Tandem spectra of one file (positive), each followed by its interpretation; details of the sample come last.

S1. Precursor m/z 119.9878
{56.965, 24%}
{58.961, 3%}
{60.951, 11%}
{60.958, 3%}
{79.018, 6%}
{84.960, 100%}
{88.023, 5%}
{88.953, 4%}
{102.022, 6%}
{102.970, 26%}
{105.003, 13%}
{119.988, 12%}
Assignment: Reads as inorganic or metal-containing ion. Confidence 0.80. Retention time: 0.4 min.

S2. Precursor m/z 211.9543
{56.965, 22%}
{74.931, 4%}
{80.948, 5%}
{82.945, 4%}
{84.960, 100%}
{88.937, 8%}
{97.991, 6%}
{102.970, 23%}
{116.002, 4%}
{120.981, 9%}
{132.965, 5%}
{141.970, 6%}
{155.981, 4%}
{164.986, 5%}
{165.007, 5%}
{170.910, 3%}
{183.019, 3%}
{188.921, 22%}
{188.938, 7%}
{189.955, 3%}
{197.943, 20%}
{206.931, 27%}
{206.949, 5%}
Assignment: Reads as inorganic or metal-containing ion. Confidence 0.65. Retention time: 0.4 min.

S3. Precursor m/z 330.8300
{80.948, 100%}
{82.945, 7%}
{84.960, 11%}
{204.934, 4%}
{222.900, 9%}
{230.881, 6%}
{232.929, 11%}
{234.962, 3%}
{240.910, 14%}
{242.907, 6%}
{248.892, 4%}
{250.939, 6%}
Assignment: Reads as inorganic or metal-containing ion. Confidence 0.65. Retention time: 0.3 min.

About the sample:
Source given for the study: environmental samples
Mass spectrometer: Q Exactive
Preparation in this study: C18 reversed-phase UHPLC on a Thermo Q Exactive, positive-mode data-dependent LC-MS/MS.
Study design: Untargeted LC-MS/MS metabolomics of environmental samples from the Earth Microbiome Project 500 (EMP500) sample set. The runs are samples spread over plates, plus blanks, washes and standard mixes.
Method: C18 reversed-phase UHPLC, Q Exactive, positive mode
Study: EMP 500 Metabolomics
Tags: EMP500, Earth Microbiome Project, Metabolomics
